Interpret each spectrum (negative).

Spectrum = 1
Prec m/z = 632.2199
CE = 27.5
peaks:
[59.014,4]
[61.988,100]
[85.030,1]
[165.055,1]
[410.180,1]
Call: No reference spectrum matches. Tentative formulas, best first: C27H38NO16- (score 0.90, explains 93%).

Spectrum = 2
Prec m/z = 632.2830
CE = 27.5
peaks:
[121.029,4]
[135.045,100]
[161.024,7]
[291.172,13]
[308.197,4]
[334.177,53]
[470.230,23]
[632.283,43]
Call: Best ion formula, uncertain: C31H42N3O11-.
Possible structures for C31H43N3O11 [M-H]- (probability): 30% O=C(C=Cc1ccc(OC2OC(CO)C(O)C(O)C2O)c(O)c1)NCCCNCCCCNC(=O)CCc1ccc(O)c(O)c1; 15% O=C(C=Cc1ccc(O)c(OC2OC(CO)C(O)C(O)C2O)c1)NCCCNCCCCNC(=O)CCc1ccc(O)c(O)c1; 4% O=C(C=Cc1ccc(O)c(O)c1)NCCCNCCCCNC(=O)CCc1ccc(OC2OC(CO)C(O)C(O)C2O)c(O)c1; 51% something else
Peaks: 135.045 C8H7O2-; 161.024 C9H5O3-; 291.172 C16H23N2O3-; 334.177 C17H24N3O4-; 470.230 C25H32N3O6-; 632.283 C31H42N3O11- precursor

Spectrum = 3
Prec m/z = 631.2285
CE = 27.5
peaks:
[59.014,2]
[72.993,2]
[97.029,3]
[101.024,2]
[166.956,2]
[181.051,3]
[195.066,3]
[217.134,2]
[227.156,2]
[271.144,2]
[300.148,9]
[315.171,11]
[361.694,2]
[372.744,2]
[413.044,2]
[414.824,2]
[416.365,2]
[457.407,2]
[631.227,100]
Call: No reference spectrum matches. No formula scored well. By mass alone: 101.024 C4H5O3-, 97.029 C5H5O2-, 72.993 C2HO3-, 59.014 C2H3O2-.

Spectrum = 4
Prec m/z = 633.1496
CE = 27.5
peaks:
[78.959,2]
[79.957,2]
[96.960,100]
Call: Best ion formula, uncertain: C26H33O16S-.
Peaks: 96.960 HO4S-

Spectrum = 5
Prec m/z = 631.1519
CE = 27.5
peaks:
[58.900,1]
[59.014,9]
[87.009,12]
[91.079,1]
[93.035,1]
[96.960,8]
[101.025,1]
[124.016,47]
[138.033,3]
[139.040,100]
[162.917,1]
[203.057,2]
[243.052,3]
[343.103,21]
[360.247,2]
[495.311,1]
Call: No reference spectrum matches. No formula scored well. By mass alone: 139.040 C7H7O3-, 87.009 C3H3O3-, 59.014 C2H3O2-.

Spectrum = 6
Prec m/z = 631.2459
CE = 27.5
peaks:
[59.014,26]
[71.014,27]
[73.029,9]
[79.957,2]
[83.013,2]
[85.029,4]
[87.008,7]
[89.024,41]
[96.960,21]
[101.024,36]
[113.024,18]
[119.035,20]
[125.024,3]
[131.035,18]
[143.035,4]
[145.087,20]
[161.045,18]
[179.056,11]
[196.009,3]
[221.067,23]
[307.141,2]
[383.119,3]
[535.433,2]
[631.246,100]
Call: Likely formula C25H44O18 ([M-H]-, ion C25H43O18-).
Possible structures for C25H44O18 [M-H]- (probability): 5% CC(CCCCOC1OC(CO)C(OC2OC(CO)C(OC3OC(CO)C(O)C(O)C3O)C(O)C2O)C(O)C1O)C(=O)O; 4% COC1OC(C)C(OC2OC(CO)C(O)C(OC3OC(C)C(O)CC3O)C2OC2OC(CO)C(O)C(O)C2O)C(O)C1O; 4% COC(=O)CCCCCOC1OC(CO)C(O)C(O)C1OC1OC(CO)C(O)C(O)C1OC1OC(CO)C(O)C(O)C1O; 3% COC1OC(C)C(O)C(OC2OC(C)C(O)C(OC3OC(CO)C(O)C(O)C3O)C2OC2OC(C)C(O)C(O)C2O)C1O; 84% something else
Peaks: 59.014 C2H3O2-; 71.014 C3H3O2-; 73.029 C3H5O2-; 83.013 C4H3O2-; 85.029 C4H5O2-; 87.008 C3H3O3-; 89.024 C3H5O3-; 101.024 C4H5O3-; 113.024 C5H5O3-; 119.035 C4H7O4-; 125.024 C6H5O3-; 131.035 C5H7O4-; 143.035 C6H7O4-; 145.087 C7H13O3-; 161.045 C6H9O5-; 179.056 C6H11O6-; 221.067 C8H13O7-; 307.141 C13H23O8-; 631.246 C25H43O18- precursor

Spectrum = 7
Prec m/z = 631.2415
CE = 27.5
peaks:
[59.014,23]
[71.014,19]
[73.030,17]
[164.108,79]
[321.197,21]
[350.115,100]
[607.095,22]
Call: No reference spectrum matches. Tentative formulas, best first: C33H35N4O9- (score 0.13, explains 89%). By mass alone: 73.030 C3H5O2-, 71.014 C3H3O2-, 59.014 C2H3O2-.

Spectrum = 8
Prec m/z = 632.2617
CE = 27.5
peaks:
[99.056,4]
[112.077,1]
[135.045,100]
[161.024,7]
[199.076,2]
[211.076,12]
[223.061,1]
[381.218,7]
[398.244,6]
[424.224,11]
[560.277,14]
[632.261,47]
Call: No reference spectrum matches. Tentative formulas, best first: C34H38N3O9- (score 0.29, explains 100%).

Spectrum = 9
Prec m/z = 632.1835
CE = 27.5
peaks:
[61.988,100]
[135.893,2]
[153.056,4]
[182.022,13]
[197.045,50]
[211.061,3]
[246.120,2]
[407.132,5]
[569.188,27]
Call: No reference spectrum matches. No formula scored well.

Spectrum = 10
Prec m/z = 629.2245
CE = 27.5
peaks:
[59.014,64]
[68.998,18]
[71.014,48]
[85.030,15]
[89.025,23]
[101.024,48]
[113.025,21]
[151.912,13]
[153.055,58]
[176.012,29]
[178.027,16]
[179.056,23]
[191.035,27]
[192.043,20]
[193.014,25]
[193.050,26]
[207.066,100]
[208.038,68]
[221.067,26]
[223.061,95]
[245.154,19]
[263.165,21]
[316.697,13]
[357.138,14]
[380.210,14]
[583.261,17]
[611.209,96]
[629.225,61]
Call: Best ion formula, uncertain: C32H37O13-.
Peaks: 59.014 C2H3O2-; 68.998 C3HO2-; 71.014 C3H3O2-; 85.030 C4H5O2-; 89.025 C3H5O3-; 101.024 C4H5O3-; 113.025 C5H5O3-; 153.055 C8H9O3-; 178.027 C9H6O4-•; 179.056 C6H11O6-; 191.035 C10H7O4-; 192.043 C10H8O4-•; 193.014 C9H5O5-; 208.038 C10H8O5-•; 221.067 C8H13O7-; 223.061 C11H11O5-; 245.154 C16H21O2-; 629.225 C32H37O13- precursor

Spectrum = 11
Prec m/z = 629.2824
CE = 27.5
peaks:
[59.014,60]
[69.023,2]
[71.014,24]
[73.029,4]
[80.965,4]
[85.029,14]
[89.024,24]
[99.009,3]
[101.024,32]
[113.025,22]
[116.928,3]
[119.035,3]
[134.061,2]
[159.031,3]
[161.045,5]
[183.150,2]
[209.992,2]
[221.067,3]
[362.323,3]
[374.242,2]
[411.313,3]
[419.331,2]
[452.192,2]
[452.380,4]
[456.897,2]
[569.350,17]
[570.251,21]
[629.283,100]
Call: The ion is C30H45O14-.
Possible structures for C29H44O12 [M+HCOO]- (probability): 25% Ouabain, CC1OC(OC2CC(O)C3(CO)C4C(O)CC5(C)C(C6=CC(=O)OC6)CCC5(O)C4CCC3(O)C2)C(O)C(O)C1O; 75% something else
Peaks: 59.014 C2H3O2-; 71.014 C3H3O2-; 73.029 C3H5O2-; 85.029 C4H5O2-; 89.024 C3H5O3-; 99.009 C4H3O3-; 101.024 C4H5O3-; 113.025 C5H5O3-; 119.035 C4H7O4-; 159.031 C6H7O5-; 161.045 C6H9O5-; 221.067 C8H13O7-; 629.283 C30H45O14- precursor

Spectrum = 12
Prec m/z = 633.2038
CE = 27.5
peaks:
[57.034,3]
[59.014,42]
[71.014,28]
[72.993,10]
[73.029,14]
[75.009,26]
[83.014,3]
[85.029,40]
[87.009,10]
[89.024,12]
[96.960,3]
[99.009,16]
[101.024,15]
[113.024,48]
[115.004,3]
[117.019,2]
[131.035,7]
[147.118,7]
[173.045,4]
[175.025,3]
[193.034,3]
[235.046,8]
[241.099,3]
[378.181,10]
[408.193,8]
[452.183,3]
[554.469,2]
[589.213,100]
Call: Likely formula C27H38O17 ([M-H]-, ion C27H37O17-).
Peaks: 59.014 C2H3O2-; 71.014 C3H3O2-; 72.993 C2HO3-; 73.029 C3H5O2-; 75.009 C2H3O3-; 85.029 C4H5O2-; 87.009 C3H3O3-; 89.024 C3H5O3-; 99.009 C4H3O3-; 101.024 C4H5O3-; 113.024 C5H5O3-; 131.035 C5H7O4-; 147.118 C11H15-; 235.046 C8H11O8-

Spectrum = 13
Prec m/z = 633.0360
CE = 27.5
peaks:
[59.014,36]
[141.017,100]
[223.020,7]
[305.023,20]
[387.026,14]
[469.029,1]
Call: Likely salt cluster ion: C16H24O16Na7-.

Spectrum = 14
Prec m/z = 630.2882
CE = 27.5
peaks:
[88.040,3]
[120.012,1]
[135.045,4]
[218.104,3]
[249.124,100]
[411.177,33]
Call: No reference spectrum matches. Tentative formulas, best first: C28H44N3O13- (score 0.17, explains 95%).

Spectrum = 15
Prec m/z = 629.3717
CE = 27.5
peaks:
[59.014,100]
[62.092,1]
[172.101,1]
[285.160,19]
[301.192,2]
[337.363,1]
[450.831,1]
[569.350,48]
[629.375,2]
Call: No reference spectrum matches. Tentative formulas, best first: C37H49N4O5- (score 0.10, explains 88%). Neutral losses: C2H4O2 to 569.350. By mass alone: 59.014 C2H3O2-.

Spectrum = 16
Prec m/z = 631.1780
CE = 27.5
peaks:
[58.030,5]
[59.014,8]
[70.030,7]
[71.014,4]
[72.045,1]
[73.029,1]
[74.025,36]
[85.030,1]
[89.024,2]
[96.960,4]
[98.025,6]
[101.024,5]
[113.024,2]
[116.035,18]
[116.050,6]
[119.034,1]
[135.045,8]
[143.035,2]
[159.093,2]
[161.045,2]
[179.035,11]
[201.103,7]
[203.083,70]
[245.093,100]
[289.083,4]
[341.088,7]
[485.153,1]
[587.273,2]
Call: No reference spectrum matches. Tentative formulas, best first: C29H31N2O14- (score 0.65, explains 95%). If right, neutral C29H32N2O14, [M-H]-. Assuming C29H31N2O14-: peaks explained: 341.088 C15H17O9-, 289.083 C14H13N2O5-, 245.093 C13H13N2O3-, 203.083 C11H11N2O2-, 201.103 C12H13N2O-, 179.035 C9H7O4-, 135.045 C8H7O2-, 116.050 C8H6N-, 116.035 C4H6NO3-, 101.024 C4H5O3-, 98.025 C4H4NO2-, 74.025 C2H4NO2-, 71.014 C3H3O2-, 70.030 C3H4NO-, 59.014 C2H3O2-, 58.030 C2H4NO-.

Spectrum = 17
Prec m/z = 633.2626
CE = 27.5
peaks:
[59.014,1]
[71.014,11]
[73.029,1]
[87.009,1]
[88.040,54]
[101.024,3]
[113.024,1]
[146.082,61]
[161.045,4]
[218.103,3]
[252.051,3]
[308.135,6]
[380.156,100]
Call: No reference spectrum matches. Tentative formulas, best first: C26H41N4O14- (score 0.64, explains 96%). Assuming C26H41N4O14-: main product ions: 380.156 C15H26NO10-, 308.135 C12H22NO8-, 146.082 C6H12NO3-, 88.040 C3H6NO2-, 71.014 C3H3O2-.

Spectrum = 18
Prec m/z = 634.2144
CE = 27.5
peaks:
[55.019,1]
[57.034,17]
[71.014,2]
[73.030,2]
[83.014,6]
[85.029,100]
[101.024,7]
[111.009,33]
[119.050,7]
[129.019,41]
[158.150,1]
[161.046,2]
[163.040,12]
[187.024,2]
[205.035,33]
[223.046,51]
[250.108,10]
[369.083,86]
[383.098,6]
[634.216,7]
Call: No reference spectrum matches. Tentative formulas, best first: C30H36NO14- (score 0.88, explains 96%). If right, neutral C30H37NO14, [M-H]-. Assuming C30H36NO14-: fragment formulas: 383.098 C17H19O10-, 369.083 C16H17O10-, 250.108 C13H16NO4-, 223.046 C7H11O8-, 205.035 C7H9O7-, 163.040 C9H7O3-, 129.019 C5H5O4-, 119.050 C8H7O-, 111.009 C5H3O3-, 101.024 C4H5O3-, 85.029 C4H5O2-, 83.014 C4H3O2-, 57.034 C3H5O-.

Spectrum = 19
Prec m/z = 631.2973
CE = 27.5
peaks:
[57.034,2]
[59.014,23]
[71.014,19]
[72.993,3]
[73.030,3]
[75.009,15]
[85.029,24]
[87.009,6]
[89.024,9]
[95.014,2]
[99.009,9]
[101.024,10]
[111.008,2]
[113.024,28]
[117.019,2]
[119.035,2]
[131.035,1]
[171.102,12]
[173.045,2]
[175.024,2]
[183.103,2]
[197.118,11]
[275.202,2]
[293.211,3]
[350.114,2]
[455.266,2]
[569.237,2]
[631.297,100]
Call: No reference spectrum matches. No formula scored well. By mass alone: 113.024 C5H5O3-, 111.008 C5H3O3-, 101.024 C4H5O3-, 99.009 C4H3O3-, 95.014 C5H3O2-, 89.024 C3H5O3-, 87.009 C3H3O3-, 85.029 C4H5O2-, 75.009 C2H3O3-, 73.030 C3H5O2-, 72.993 C2HO3-, 71.014 C3H3O2-, 59.014 C2H3O2-, 57.034 C3H5O-. Possible markers: 113.024 (hexuronic acid or hexose fragment), 89.024 (lactate).

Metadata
Source given for the study: Selaginella moellendorffii
Instrument: Q Exactive
Title: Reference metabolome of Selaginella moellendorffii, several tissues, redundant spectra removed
